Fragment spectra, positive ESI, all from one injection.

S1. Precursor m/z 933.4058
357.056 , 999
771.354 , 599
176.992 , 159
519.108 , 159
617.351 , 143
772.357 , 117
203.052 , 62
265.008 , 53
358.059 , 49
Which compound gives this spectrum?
Tentative composition C38H71NaO22P+. Eluted at 7.1 min.
Ranked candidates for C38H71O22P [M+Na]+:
  LPIM2(17:0/0:0), CCCCCCCCCCCCCCCCC(=O)OCC(O)COP(=O)(O)OC1C(OC2OC(CO)C(O)C(O)C2O)C(O)C(O)C(O)C1OC1OC(CO)C(O)C(O)C1O 30%
  something else 70%
Assigned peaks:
  771.354 C32H61NaO17P+
  265.008 C6H11NaO8P+
  203.052 C6H12NaO6+
  176.992 C3H7NaO5P+

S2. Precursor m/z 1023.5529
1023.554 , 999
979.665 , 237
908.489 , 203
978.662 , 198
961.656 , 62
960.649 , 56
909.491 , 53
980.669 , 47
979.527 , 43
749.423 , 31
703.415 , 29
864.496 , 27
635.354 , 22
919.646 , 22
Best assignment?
The ion is C53H76N8NaO11+. Another ion of the same compound would help confirm this. Eluted at 7.2 min.

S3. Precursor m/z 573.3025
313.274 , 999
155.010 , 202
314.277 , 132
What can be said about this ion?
Probably LPI 16:0, C25H49O12P, as [M+H]+. Eluted at 7.2 min.
Assigned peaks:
  313.274 C19H37O3+
  155.010 C3H8O5P+

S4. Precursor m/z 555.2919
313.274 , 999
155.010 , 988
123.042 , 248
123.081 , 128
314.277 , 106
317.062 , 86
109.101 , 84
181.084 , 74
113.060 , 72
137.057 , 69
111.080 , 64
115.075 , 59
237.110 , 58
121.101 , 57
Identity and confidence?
Probably LPI 16:0, C25H49O12P, as [M+H-H2O]+. This scan alone may not settle the call. Eluted at 7.2 min.
Assigned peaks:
  317.062 C9H18O10P+
  313.274 C19H37O3+
  155.010 C3H8O5P+
  123.081 C8H11O+
  121.101 C9H13+
  115.075 C6H11O2+
  113.060 C6H9O2+
  111.080 C7H11O+
  109.101 C8H13+

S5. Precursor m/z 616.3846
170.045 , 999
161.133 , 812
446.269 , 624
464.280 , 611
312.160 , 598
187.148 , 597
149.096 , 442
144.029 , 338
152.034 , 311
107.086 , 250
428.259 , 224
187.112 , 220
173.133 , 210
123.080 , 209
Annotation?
Likely formula C35H53NO8 ([M+H]+, ion C35H54NO8+). Eluted at 7.4 min.
Assigned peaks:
  312.160 C19H22NO3+
  187.148 C14H19+
  187.112 C13H15O+
  173.133 C13H17+
  170.045 C7H8NO4+
  161.133 C12H17+
  152.034 C7H6NO3+
  149.096 C10H13O+
  144.029 C5H6NO4+
  123.080 C8H11O+
  107.086 C8H11+

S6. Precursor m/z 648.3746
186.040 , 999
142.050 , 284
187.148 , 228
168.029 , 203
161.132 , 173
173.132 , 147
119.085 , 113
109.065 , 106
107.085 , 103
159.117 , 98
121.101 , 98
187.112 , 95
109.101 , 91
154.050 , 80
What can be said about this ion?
Likely formula C35H53NO10 ([M+H]+, ion C35H54NO10+). Eluted at 7.5 min.
Assigned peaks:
  187.148 C14H19+
  187.112 C13H15O+
  186.040 C7H8NO5+
  173.132 C13H17+
  168.029 C7H6NO4+
  161.132 C12H17+
  159.117 C12H15+
  154.050 C7H8NO3+
  142.050 C6H8NO3+
  121.101 C9H13+
  119.085 C9H11+
  109.101 C8H13+
  109.065 C7H9O+
  107.085 C8H11+

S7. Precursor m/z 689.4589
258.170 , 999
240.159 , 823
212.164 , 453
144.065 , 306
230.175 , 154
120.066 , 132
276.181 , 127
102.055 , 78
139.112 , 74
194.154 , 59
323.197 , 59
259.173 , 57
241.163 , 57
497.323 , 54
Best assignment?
Fragments with one fitting formula: 144.065 C6H10NO3+, 120.066 C4H10NO3+, 102.055 C4H8NO2+. No confident formula. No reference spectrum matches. Eluted at 7.6 min.

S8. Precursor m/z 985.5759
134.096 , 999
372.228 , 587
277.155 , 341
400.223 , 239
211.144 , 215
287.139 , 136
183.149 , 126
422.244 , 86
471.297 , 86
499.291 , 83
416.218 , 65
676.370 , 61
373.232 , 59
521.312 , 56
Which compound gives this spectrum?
Tentative composition C53H77N8O10+. Another ion of the same compound would help confirm this. Eluted at 7.6 min.
Assigned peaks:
  676.370 C37H50N5O7+
  422.244 C25H32N3O3+
  372.228 C21H30N3O3+
  287.139 C16H19N2O3+
  277.155 C15H21N2O3+
  211.144 C11H19N2O2+
  183.149 C10H19N2O+
  134.096 C9H12N+

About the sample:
Sample origin: Streptomyces sp.
Acquired on: Q Exactive
Method: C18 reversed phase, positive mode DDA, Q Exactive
Material: culture extract
Extract: methanol
Medium: ISP-2 agar
Time: 14 days
Title: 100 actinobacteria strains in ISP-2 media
